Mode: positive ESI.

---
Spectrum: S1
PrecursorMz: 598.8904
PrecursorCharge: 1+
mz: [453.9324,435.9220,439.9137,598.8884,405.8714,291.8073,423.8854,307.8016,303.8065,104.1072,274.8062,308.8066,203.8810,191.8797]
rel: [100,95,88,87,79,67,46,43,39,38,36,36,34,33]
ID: Reads as inorganic or metal-containing ion. Observed at 15.9 min. Energy setting: 32.

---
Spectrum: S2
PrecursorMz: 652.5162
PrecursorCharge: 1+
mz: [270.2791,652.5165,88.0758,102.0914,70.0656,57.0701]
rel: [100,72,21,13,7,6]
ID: Low-mass fragments fit 102.0914 C5H12NO+, 88.0758 C4H10NO+, 70.0656 C4H8N+. Ranked ion formulas (unconfirmed): C38H70NO7+, score 0.31. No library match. Observed at 15.9 min. Energy setting: 32.

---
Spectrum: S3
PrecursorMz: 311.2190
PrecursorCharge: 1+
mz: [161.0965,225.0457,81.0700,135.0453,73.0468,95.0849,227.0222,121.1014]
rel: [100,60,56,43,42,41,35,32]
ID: Reads as siloxane background ion. This scan alone may not settle the call. The spectrum may be mixed. Observed at 15.9 min. Energy setting: 32.

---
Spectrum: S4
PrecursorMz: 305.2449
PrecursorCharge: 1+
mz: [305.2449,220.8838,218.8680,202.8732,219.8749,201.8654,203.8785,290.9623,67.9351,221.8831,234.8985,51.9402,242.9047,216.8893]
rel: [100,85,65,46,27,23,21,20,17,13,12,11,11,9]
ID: Ion formula C18H34NaO2+; adduct and structure open. This ion alone may not settle the call. Much of the strong signal is not assigned to this ion. The spectrum may be mixed. Observed at 15.9 min. Energy setting: 32.

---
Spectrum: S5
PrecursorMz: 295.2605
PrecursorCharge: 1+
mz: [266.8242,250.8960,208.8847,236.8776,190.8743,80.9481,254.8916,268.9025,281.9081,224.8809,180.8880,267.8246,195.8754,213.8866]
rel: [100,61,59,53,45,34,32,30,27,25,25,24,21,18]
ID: Reads as inorganic or metal-containing ion. The spectrum may be mixed. Observed at 15.9 min. Energy setting: 32.

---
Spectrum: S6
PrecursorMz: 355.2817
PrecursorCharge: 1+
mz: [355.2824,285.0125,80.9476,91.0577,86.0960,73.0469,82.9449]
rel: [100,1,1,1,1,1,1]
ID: Reads as siloxane background ion. Observed at 15.9 min. Energy setting: 32.

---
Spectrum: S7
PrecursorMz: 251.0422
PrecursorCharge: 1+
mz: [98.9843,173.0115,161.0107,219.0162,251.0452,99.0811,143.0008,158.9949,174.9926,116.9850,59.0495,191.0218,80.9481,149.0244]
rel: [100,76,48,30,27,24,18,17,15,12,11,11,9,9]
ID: Reads as metal adduct ion. The spectrum may be mixed. Observed at 15.9 min. Energy setting: 32.

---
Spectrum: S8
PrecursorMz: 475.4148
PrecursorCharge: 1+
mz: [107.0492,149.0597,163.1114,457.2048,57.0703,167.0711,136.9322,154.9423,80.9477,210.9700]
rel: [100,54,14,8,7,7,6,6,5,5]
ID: Fragment formulas: 163.1114 C11H15O+, 149.0597 C9H9O2+, 107.0492 C7H7O+, 57.0703 C4H9+. Likely octadecyl 3-(3-tert-butyl-4-hydroxyphenyl)propanoate, CCCCCCCCCCCCCCCCCCOC(=O)CCc1ccc(O)c(C(C)(C)C)c1 or a close isomer (C31H54O3, [M+H]+). Class: Fatty Acyls. Observed at 15.9 min. Energy setting: 32.
Chance of each structure for C31H54O3 [M+H]+: octadecyl 3-(3-tert-butyl-4-hydroxyphenyl)propanoate, CCCCCCCCCCCCCCCCCCOC(=O)CCc1ccc(O)c(C(C)(C)C)c1: 70% | tetradecyl 3-(3,5-ditert-butyl-4-hydroxyphenyl)propanoate, CCCCCCCCCCCCCCOC(=O)CCc1cc(C(C)(C)C)c(O)c(C(C)(C)C)c1: 4% | not listed: 26%

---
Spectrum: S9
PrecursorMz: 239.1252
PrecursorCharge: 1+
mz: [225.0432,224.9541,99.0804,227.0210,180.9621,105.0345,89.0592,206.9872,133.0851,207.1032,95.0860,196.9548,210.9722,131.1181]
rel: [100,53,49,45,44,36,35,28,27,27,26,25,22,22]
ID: Reads as metal adduct ion. The spectrum may be mixed. Observed at 15.9 min. Energy setting: 32.

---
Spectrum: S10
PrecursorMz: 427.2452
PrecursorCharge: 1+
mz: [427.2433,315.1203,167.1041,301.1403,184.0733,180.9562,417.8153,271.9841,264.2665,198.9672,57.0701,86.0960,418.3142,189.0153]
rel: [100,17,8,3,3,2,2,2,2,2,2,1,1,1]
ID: Ion C24H36NaO5+, likely [M+Na]+ of C24H36O5; structure open. Class: Benzene and substituted derivatives. This scan alone may not settle the call. Observed at 15.9 min. Energy setting: 32.
Chance of each structure for C24H36O5 [M+Na]+: 2-O-octanoyl 1-O-octyl benzene-1,2-dicarboxylate, CCCCCCCCOC(=O)c1ccccc1C(=O)OC(=O)CCCCCCC: 9% | CCCCC(CC)COC(=O)c1ccccc1C(=O)OCC(CC)CCC(C)=O (in silico): 5% | not listed: 86%

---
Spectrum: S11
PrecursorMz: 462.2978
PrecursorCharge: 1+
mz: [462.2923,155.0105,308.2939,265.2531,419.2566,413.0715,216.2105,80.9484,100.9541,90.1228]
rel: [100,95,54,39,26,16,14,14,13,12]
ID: Ranked ion formulas (unconfirmed): C23H45NO6P+, score 0.66. The first would be C23H44NO6P as [M+H]+. Assuming C23H45NO6P+: fragments: 419.2566 C21H40O6P+, 308.2939 C20H38NO+, 265.2531 C18H33O+, 155.0105 C3H8O5P+. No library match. Observed at 15.9 min. Energy setting: 32.

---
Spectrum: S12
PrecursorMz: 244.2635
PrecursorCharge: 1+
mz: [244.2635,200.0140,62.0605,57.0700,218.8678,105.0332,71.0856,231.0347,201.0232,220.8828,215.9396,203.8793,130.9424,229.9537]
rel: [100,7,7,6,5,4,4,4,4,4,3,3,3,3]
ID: Fragments: 62.0605 C2H8NO+, 57.0700 C4H9+. Ion C15H34NO+, likely [M+H]+ of C15H33NO; structure open. Observed at 15.9 min. Energy setting: 32.

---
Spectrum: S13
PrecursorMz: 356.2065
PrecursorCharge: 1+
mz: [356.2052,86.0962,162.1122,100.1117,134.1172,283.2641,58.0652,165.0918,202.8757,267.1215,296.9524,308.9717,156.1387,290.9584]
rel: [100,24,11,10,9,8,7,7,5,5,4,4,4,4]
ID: Ranked ion formulas (unconfirmed): C18H30NO6+, score 0.70. Assuming C18H30NO6+: fragments: 162.1122 C7H16NO3+, 86.0962 C5H12N+. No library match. Observed at 15.9 min. Energy setting: 32.

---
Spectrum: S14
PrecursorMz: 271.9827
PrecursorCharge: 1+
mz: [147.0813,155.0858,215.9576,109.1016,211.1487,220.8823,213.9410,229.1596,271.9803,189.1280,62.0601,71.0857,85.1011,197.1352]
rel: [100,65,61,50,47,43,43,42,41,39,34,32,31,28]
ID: Reads as inorganic or metal-containing ion. This scan alone may not settle the call. Observed at 15.9 min. Energy setting: 32.

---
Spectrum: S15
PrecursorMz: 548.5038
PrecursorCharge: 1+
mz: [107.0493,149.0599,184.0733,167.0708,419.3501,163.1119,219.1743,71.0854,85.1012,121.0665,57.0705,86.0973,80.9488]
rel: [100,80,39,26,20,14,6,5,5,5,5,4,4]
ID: Low-mass fragments fit 167.0708 C9H11O3+, 163.1119 C11H15O+, 107.0493 C7H7O+. No formula scored well. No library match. Observed at 15.9 min. Energy setting: 32.

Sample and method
Source: Homo sapiens
Acquired on: Thermo Q Exactive HF-X Orbitrap
Study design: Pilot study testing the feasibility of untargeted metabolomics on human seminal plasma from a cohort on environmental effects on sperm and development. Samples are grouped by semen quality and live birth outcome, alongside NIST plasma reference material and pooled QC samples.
Sample: material: seminal plasma; clinical group: normal semen quality; birth outcome: Not-live birth; seminal quality: NSQ
Dataset: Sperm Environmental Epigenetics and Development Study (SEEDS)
